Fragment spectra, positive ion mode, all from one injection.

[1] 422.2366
big peaks: 227.127 [C12H19O4+] 387.201 [C19H31O8+] 143.070 [C7H11O3+] 199.096 [C10H15O4+] 125.096 [C8H13O+] 189.112 [C9H17O4+] 245.138 [C12H21O5+]
mid-size peaks: 217.107 [C10H17O5+] 89.060 [C4H9O2+] 97.102 [C7H13+] 101.060 [C5H9O2+] 229.143 [C12H21O4+] 388.204 228.131
Interpretation: Ion formula probably C19H36NO9+. Eluted at 3.6 min.

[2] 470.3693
big peaks: 89.060 [C4H9O2+] 117.091 [C6H13O2+] 309.148 133.086
mid-size peaks: 131.070 [C6H11O3+] 103.039 [C4H7O3+] 145.122 [C8H17O2+] 87.045 [C4H7O2+] 175.133 [C9H19O3+] 101.096 [C6H13O+] 115.076 [C6H11O2+] 103.076 [C5H11O2+] 125.096 [C8H13O+] 101.060 [C5H9O2+]
Interpretation: Likely formula C23H48O8 ([M+NH4]+, ion C23H52NO8+). A better scan would help confirm this. Confidence 0.72. Eluted at 3.7 min.
Ranked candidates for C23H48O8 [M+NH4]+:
  CCOCC(C)OCC(C)OCC(C)OCC(C)OCC(C)OCC(C)OCC(C)O 0.27
  CCOC(C)COC(C)COC(C)COC(C)COC(C)COC(C)COC(C)CO 0.07
  none of these 0.66

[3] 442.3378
big peaks: 117.091 [C6H13O2+] 175.133 [C9H19O3+] 89.060 [C4H9O2+]
mid-size peaks: 115.076 [C6H11O2+] 133.086 233.174 [C12H25O4+] 425.311 [C21H45O8+] 125.096 [C8H13O+] 118.094 87.045 [C4H7O2+] 99.081 [C6H11O+] 99.044 [C5H7O2+] 153.091 [C9H13O2+] 107.086 [C8H11+]
Interpretation: Ion formula probably C21H48NO8+. Confidence 0.65. Eluted at 3.7 min.

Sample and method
Species: Homo sapiens
MS platform: Q Exactive
Study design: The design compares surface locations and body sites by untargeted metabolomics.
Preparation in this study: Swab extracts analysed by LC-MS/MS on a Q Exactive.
Material: skin swab
Area: right
Title: MS Human habitat Group 3
Keywords: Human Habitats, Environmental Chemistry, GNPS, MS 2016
